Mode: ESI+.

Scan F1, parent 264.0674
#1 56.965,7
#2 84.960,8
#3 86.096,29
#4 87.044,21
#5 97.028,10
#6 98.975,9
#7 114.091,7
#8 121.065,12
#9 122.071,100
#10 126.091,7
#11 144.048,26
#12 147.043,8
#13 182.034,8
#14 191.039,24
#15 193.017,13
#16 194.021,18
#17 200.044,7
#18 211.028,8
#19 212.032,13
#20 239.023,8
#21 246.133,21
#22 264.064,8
Small ions: 97.028 C5H5O2+, 87.044 C4H7O2+. RT = 0.9 min

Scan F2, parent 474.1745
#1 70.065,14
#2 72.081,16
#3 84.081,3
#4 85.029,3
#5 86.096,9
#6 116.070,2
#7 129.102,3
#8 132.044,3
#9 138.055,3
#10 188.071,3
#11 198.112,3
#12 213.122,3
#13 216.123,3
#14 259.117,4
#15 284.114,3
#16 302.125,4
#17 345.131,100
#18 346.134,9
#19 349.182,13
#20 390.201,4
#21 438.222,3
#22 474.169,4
[M+H]+ of C20H23N7O7; best candidate, uncertain: Folinic acid, Nc1nc(=O)c2c([nH]1)NCC(CNc1ccc(C(=O)NC(CCC(=O)O)C(=O)O)cc1)N2C=O. RT = 1.0 min.
Possible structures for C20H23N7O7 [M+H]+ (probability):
  Folinic acid, Nc1nc(=O)c2c([nH]1)NCC(CNc1ccc(C(=O)NC(CCC(=O)O)C(=O)O)cc1)N2C=O, p=56%
  CN1C(=O)c2nc(N)nc(=O)n2CC1CNc1ccc(C(=O)NC(CCC(=O)O)C(=O)O)cc1, p=9%
  Nc1nc(O)c2c(n1)NC(CNc1ccc(C(=O)NC(CCC(=O)O)C(=O)O)cc1)CN2C=O, p=8%
  10-Formyltetrahydrofolate, Nc1nc2c(c(=O)[nH]1)NC(CN(C=O)c1ccc(C(=O)NC(CCC(=O)O)C(=O)O)cc1)CN2, p=7%
  other, p=20%
Peaks:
  m/z 70.065 C4H8N+
  m/z 72.081 C4H10N+
  m/z 86.096 C5H12N+
  m/z 259.117 C12H19O6+
  m/z 302.125 C14H16N5O3+
  m/z 345.131 C15H17N6O4+
  m/z 474.169 precursor

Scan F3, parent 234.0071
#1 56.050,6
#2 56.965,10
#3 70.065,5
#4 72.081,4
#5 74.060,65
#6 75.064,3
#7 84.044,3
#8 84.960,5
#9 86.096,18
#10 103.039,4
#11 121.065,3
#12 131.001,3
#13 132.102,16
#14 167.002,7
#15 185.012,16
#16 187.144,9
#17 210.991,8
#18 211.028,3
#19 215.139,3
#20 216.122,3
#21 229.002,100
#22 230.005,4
Small ions: 56.050 C3H6N+. RT = 0.7 min

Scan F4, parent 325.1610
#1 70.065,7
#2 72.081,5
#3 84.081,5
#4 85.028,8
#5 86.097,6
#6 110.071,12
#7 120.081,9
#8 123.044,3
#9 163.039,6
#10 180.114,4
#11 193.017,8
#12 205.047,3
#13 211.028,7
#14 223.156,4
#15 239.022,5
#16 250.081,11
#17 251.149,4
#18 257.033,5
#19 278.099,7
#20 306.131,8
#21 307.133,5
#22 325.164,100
Small ions: 123.044 C7H7O2+, 120.081 C8H10N+, 110.071 C5H8N3+, 86.097 C5H12N+, 85.028 C4H5O2+, 84.081 C5H10N+, 72.081 C4H10N+, 70.065 C4H8N+. Possible markers: 120.081 (phenylalanine immonium), 110.071 (histidine immonium), 86.097 (leucine or isoleucine immonium). RT = 0.9 min

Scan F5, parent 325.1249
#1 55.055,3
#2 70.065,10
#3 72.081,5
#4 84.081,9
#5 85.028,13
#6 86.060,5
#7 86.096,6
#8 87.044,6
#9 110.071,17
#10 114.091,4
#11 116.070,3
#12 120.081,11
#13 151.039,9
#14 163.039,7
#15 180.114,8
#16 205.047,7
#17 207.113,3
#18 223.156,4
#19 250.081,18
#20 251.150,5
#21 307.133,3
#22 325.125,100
Candidate ion formulas, none certain: C12H17N6O5+ (89% of fragment height). Small ions: 120.081 C8H10N+, 116.070 C5H10NO2+, 114.091 C6H12NO+, 110.071 C5H8N3+, 87.044 C4H7O2+, 86.096 C5H12N+, 86.060 C4H8NO+, 85.028 C4H5O2+, 84.081 C5H10N+, 72.081 C4H10N+, 70.065 C4H8N+, 55.055 C4H7+. Possible markers: 120.081 (phenylalanine immonium), 110.071 (histidine immonium), 86.096 (leucine or isoleucine immonium). RT = 1.0 min

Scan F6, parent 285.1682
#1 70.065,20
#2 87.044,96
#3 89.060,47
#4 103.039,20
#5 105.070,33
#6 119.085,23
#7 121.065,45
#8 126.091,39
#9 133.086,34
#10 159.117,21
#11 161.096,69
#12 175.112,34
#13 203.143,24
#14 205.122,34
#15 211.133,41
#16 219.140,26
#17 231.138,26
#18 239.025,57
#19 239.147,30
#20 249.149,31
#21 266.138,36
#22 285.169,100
Small ions: 159.117 C12H15+, 126.091 C7H12NO+, 121.065 C8H9O+, 119.085 C9H11+, 105.070 C8H9+, 103.039 C4H7O3+, 89.060 C4H9O2+, 87.044 C4H7O2+, 70.065 C4H8N+. Possible markers: 89.060 (polyethylene glycol unit), 70.065 (proline immonium). RT = 1.0 min

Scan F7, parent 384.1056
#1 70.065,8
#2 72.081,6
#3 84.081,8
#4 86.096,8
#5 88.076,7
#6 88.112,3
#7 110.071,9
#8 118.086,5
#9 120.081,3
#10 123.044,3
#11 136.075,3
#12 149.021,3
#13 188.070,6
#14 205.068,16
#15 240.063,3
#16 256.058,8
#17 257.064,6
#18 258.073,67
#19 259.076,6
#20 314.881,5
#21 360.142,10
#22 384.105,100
Small ions: 118.086 C5H12NO2+, 110.071 C5H8N3+, 88.076 C4H10NO+, 86.096 C5H12N+, 84.081 C5H10N+, 72.081 C4H10N+, 70.065 C4H8N+. RT = 1.0 min

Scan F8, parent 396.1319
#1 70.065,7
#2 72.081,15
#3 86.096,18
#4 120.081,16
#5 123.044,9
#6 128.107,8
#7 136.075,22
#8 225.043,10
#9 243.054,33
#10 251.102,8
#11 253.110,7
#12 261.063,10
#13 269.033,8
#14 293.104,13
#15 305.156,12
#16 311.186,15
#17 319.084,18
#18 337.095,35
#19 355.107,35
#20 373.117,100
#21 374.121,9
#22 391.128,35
Small ions: 120.081 C8H10N+, 86.096 C5H12N+, 72.081 C4H10N+, 70.065 C4H8N+. Possible markers: 120.081 (phenylalanine immonium), 86.096 (leucine or isoleucine immonium). RT = 1.0 min

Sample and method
Organism: Homo sapiens
MS platform: Q Exactive
Study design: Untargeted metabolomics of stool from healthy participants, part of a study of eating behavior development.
Run details: material: stool; extract: ethanol-water (9:1); method: C18 RP-UHPLC, Q Exactive, positive mode; clinical group: healthy
Title: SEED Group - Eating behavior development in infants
